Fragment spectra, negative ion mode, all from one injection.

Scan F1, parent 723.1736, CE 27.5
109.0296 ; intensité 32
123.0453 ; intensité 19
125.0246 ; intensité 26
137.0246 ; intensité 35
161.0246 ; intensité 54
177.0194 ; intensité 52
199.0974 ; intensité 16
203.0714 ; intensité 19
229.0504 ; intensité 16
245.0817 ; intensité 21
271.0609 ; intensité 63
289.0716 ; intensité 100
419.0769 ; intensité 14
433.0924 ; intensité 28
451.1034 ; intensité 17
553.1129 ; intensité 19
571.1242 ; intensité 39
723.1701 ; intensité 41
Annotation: Low-mass fragments fit 125.0246 C6H5O3-, 123.0453 C7H7O2-, 109.0296 C6H5O2-. Tentative formulas, best first: C39H31O14- (100% of fragment height); C36H35O14S- (100% of fragment height).

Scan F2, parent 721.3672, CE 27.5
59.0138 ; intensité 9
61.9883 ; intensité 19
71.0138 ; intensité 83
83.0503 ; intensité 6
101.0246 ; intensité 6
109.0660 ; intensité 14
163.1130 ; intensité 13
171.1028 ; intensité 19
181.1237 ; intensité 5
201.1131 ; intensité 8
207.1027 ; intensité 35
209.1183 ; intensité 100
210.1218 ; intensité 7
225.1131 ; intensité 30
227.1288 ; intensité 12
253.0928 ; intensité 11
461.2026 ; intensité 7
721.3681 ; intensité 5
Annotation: Low-mass fragments fit 171.1028 C9H15O3-, 163.1130 C11H15O-, 109.0660 C7H9O-, 101.0246 C4H5O3-, 83.0503 C5H7O-, 71.0138 C3H3O2-, 59.0138 C2H3O2-.

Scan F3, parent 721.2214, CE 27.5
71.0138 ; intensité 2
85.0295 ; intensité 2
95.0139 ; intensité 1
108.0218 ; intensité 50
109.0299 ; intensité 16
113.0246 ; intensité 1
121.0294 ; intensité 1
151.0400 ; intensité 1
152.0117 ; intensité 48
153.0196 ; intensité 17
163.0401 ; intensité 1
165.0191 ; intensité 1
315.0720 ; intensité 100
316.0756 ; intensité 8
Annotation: Low-mass fragments fit 109.0299 C6H5O2-. Tentative formulas, best first: C30H41O20- (100% of fragment height).

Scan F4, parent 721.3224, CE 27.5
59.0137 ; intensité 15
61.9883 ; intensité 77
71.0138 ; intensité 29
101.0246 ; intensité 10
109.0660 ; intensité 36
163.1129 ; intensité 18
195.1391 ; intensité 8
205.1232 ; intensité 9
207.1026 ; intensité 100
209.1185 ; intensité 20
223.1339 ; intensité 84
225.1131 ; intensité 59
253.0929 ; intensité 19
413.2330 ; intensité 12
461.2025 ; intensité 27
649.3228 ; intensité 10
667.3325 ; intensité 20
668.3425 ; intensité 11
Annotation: Low-mass fragments fit 163.1129 C11H15O-, 109.0660 C7H9O-, 101.0246 C4H5O3-, 71.0138 C3H3O2-, 59.0137 C2H3O2-.

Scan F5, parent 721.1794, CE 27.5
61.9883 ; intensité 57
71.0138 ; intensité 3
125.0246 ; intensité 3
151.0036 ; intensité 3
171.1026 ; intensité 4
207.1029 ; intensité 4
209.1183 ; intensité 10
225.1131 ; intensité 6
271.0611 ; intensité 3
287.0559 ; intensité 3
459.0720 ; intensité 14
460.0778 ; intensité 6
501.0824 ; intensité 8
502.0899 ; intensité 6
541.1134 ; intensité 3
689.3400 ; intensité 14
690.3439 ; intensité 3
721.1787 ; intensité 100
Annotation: Low-mass fragments fit 171.1026 C9H15O3-, 125.0246 C6H5O3-, 71.0138 C3H3O2-. Tentative formulas, best first: C24H37N2O23- (89% of fragment height).

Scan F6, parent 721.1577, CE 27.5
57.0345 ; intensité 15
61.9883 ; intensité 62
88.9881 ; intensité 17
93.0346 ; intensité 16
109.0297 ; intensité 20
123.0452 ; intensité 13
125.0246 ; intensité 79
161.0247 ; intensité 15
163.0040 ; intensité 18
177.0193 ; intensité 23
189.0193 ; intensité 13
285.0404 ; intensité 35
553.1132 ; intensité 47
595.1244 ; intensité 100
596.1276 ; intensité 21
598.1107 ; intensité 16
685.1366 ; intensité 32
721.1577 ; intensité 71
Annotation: Precursor loses 2 H2O to 685.1366. Low-mass fragments fit 125.0246 C6H5O3-, 123.0452 C7H7O2-, 109.0297 C6H5O2-, 93.0346 C6H5O-, 57.0345 C3H5O-. Tentative formulas, best first: C27H33N2O21- (96% of fragment height).

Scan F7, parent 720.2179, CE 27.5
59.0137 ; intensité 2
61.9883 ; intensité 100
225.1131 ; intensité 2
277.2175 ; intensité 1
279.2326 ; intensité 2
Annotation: Tentative formulas, best first: C26H42NO22- (100% of fragment height).

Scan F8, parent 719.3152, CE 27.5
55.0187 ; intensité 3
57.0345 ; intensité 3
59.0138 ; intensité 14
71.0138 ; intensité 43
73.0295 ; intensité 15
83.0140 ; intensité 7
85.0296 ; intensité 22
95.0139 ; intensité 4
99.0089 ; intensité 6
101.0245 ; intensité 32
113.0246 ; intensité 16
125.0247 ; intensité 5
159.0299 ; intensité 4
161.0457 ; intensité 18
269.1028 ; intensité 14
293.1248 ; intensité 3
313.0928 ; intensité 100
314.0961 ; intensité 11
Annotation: Low-mass fragments fit 161.0457 C6H9O5-, 125.0247 C6H5O3-, 113.0246 C5H5O3-, 101.0245 C4H5O3-, 99.0089 C4H3O3-, 85.0296 C4H5O2-, 83.0140 C4H3O2-, 73.0295 C3H5O2-, 71.0138 C3H3O2-, 59.0138 C2H3O2-.

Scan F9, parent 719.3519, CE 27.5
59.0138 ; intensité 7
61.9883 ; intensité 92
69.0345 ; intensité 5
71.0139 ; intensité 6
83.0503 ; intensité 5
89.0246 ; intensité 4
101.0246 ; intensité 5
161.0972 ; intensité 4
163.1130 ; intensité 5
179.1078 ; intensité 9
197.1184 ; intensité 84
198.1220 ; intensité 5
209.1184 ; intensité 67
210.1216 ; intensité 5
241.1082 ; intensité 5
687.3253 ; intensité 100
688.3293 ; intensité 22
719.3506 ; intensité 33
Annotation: Ion formula probably C34H55O16-.
Assigned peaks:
- 719.3506 = C34H55O16- precursor
- 687.3253 = C33H51O15- (CH4O lost)
- 241.1082 = C12H17O5-
- 209.1184 = C12H17O3-
- 197.1184 = C11H17O3-
- 179.1078 = C11H15O2-
- 163.1130 = C11H15O-
- 161.0972 = C11H13O-
- 101.0246 = C4H5O3-
- 89.0246 = C3H5O3-
- 83.0503 = C5H7O-
- 71.0139 = C3H3O2-
- 69.0345 = C4H5O-
- 59.0138 = C2H3O2-

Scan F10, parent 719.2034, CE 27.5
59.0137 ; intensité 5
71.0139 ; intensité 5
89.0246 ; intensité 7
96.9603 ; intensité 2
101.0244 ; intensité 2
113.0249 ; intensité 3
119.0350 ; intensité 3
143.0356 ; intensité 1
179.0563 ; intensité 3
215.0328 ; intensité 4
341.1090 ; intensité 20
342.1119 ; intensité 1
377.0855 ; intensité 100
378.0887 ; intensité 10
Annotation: Low-mass fragments fit 89.0246 C3H5O3-, 59.0137 C2H3O2-.

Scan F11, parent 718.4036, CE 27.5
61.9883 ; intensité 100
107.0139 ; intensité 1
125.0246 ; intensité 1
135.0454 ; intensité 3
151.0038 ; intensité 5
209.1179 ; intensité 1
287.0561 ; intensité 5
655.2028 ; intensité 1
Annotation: Tentative formulas, best first: C35H60NO14- (94% of fragment height).

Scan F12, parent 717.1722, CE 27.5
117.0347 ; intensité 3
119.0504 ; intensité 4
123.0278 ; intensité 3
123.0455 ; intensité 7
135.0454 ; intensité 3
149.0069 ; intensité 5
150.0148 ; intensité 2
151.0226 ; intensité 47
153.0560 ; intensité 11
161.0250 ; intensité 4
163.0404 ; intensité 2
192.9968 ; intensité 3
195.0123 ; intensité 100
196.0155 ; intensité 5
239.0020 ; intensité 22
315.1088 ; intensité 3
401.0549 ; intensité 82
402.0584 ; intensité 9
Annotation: Low-mass fragments fit 153.0560 C8H9O3-, 123.0455 C7H7O2-.

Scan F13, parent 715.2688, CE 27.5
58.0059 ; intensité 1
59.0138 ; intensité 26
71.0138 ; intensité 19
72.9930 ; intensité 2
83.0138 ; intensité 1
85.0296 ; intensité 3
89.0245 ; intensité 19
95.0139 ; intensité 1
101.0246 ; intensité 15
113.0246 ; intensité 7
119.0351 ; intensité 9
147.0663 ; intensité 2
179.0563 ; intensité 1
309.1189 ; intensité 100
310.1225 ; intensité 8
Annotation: Low-mass fragments fit 119.0351 C4H7O4-, 113.0246 C5H5O3-, 101.0246 C4H5O3-, 89.0245 C3H5O3-, 71.0138 C3H3O2-, 59.0138 C2H3O2-. Tentative formulas, best first: C28H48N2O17P- (100% of fragment height). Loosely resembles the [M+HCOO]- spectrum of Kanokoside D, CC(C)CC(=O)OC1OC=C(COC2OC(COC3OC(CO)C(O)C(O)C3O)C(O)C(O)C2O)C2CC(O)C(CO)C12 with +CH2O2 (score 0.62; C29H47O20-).

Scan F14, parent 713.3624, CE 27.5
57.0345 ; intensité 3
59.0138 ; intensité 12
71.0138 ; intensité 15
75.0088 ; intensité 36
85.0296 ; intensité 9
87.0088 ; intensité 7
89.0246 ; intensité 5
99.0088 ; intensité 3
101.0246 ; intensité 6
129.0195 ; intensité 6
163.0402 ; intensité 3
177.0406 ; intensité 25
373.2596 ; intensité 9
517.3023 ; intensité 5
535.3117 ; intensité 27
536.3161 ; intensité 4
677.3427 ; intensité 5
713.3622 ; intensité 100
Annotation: Precursor loses 2 H2O to 677.3427. Low-mass fragments fit 129.0195 C5H5O4-, 101.0246 C4H5O3-, 99.0088 C4H3O3-, 89.0246 C3H5O3-, 87.0088 C3H3O3-, 85.0296 C4H5O2-, 75.0088 C2H3O3-, 71.0138 C3H3O2-, 59.0138 C2H3O2-, 57.0345 C3H5O-.

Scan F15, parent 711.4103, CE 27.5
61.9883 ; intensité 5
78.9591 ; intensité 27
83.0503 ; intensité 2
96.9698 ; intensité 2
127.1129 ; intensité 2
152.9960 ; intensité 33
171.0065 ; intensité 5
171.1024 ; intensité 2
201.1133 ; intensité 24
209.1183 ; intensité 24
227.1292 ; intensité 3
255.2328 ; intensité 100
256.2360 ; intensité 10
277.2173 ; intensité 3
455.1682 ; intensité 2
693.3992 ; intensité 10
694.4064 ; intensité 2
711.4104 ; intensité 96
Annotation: Tentative formulas, best first: C34H64O13P- (90% of fragment height).

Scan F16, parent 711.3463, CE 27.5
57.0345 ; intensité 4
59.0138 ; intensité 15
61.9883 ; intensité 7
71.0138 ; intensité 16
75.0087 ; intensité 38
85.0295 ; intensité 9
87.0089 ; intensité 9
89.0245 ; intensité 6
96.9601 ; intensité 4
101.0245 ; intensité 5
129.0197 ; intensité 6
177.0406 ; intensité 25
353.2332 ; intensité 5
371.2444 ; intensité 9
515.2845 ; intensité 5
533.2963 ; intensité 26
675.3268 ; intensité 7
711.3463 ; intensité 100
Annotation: Precursor loses 2 H2O to 675.3268. Low-mass fragments fit 129.0197 C5H5O4-, 101.0245 C4H5O3-, 89.0245 C3H5O3-, 87.0089 C3H3O3-, 85.0295 C4H5O2-, 75.0087 C2H3O3-, 71.0138 C3H3O2-, 59.0138 C2H3O2-, 57.0345 C3H5O-.

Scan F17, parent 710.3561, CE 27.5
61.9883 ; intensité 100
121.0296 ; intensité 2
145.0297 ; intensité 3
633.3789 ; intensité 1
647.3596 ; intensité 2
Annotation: Tentative formulas, best first: C39H52NO11- (93% of fragment height).

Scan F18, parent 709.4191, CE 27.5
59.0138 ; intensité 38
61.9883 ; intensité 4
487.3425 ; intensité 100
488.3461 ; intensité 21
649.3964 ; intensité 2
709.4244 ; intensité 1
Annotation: Tentatively Rosamultin, CC1CCC2(C(=O)OC3OC(CO)C(O)C(O)C3O)CCC3(C)C(=CCC4C5(C)CC(O)C(O)C(C)(C)C5CCC43C)C2C1(C)O or a related isomer (C36H58O10, [M+CH3COO]-). Likely class: Prenol lipids.
Assigned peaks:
- 709.4244 = C38H61O12- precursor
- 487.3425 = C30H47O5-
- 59.0138 = C2H3O2-
Ranked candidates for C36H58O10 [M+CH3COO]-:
- Pedunculoside, CC1CCC2(C(=O)OC3OC(CO)C(O)C(O)C3O)CCC3(C)C(=CCC4C5(C)CCC(O)C(C)(CO)C5CCC43C)C2C1(C)O (0.19)
- Arjunglucoside II, CC1(C)CCC2(C(=O)OC3OC(CO)C(O)C(O)C3O)CCC3(C)C(=CCC4C5(C)CC(O)C(O)C(C)(CO)C5CCC43C)C2C1 (0.17)
- Rosamultin, CC1CCC2(C(=O)OC3OC(CO)C(O)C(O)C3O)CCC3(C)C(=CCC4C5(C)CC(O)C(O)C(C)(C)C5CCC43C)C2C1(C)O (0.09)
- CC1(C)CCC2(C(=O)OC3OC(CO)C(O)C(O)C3O)CCC3(C)C(=CCC4C5(C)CC(O)C(O)C(C)(C)C5CCC43C)C2C1O (0.06)
- CC1(C)CCC2(C(=O)OC3OC(CO)C(O)C(O)C3O)CCC3(C)C(=CCC4C5(C)CCC(O)C(C)(CO)C5CCC43C)C2C1O (0.03)
- none of these (0.46)

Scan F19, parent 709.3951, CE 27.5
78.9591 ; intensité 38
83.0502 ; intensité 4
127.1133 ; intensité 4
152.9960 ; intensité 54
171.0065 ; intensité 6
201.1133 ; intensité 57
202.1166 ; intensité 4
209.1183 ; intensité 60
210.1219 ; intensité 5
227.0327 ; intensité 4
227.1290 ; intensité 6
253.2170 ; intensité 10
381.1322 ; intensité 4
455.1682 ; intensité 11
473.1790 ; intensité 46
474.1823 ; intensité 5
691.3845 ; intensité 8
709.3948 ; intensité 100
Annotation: Ion formula probably C34H62O13P-.
Assigned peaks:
- 709.3948 = C34H62O13P- precursor
- 691.3845 = C34H60O12P- (H2O lost)
- 473.1790 = C18H34O12P-
- 455.1682 = C18H32O11P-
- 381.1322 = C15H26O9P-
- 253.2170 = C16H29O2-
- 227.1290 = C12H19O4-
- 227.0327 = C6H12O7P-
- 209.1183 = C12H17O3-
- 201.1133 = C10H17O4-
- 171.0065 = C3H8O6P-
- 152.9960 = C3H6O5P-
- 127.1133 = C8H15O-
- 83.0502 = C5H7O-
- 78.9591 = O3P-

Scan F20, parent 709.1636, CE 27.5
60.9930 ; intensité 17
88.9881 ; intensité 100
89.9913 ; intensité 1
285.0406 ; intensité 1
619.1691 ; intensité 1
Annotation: Tentative formulas, best first: C31H33O19- (93% of fragment height).

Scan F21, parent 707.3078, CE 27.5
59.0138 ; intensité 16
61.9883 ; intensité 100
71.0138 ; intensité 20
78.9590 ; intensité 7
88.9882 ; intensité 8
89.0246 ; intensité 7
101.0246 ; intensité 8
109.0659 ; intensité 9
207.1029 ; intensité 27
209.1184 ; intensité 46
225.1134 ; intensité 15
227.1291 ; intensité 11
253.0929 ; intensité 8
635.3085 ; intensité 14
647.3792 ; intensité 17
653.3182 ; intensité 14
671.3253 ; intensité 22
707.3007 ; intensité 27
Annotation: Low-mass fragments fit 109.0659 C7H9O-, 101.0246 C4H5O3-, 89.0246 C3H5O3-, 71.0138 C3H3O2-, 59.0138 C2H3O2-.

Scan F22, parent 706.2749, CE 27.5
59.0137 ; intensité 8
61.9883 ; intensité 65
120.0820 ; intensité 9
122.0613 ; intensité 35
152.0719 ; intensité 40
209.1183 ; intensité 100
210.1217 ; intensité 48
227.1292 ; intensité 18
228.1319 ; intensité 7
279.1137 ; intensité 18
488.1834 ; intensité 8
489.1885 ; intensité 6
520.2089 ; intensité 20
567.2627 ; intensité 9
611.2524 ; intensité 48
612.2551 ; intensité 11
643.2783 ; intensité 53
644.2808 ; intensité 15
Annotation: Low-mass fragments fit 152.0719 C8H10NO2-, 122.0613 C7H8NO-, 120.0820 C8H10N-, 59.0137 C2H3O2-.

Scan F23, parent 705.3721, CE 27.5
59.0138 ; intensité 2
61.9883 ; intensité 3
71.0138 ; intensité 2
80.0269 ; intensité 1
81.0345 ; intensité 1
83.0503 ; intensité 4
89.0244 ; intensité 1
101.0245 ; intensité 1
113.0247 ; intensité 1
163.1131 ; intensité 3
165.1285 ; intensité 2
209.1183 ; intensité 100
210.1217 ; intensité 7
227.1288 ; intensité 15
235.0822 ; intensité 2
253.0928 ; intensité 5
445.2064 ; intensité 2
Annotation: Ion formula probably C34H57O15-.
Assigned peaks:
- 253.0928 = C9H17O8-
- 227.1288 = C12H19O4-
- 209.1183 = C12H17O3-
- 83.0503 = C5H7O-

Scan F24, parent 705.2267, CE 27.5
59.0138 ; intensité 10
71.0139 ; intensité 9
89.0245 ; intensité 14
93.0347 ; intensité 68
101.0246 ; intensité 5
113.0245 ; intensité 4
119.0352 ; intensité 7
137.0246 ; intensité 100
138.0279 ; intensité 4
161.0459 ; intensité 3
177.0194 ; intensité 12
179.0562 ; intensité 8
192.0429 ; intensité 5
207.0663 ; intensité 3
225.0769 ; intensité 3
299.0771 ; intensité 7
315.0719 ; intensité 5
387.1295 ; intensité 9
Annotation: Low-mass fragments fit 119.0352 C4H7O4-, 101.0246 C4H5O3-, 93.0347 C6H5O-, 89.0245 C3H5O3-, 71.0139 C3H3O2-, 59.0138 C2H3O2-.

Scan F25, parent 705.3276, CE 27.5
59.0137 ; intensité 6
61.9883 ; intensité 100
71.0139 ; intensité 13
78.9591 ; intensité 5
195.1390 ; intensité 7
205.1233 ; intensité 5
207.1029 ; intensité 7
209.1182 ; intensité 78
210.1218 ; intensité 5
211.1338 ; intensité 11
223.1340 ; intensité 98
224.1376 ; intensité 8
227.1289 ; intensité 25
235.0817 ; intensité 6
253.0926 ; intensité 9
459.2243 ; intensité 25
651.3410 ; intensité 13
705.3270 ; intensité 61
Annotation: Low-mass fragments fit 71.0139 C3H3O2-, 59.0137 C2H3O2-.
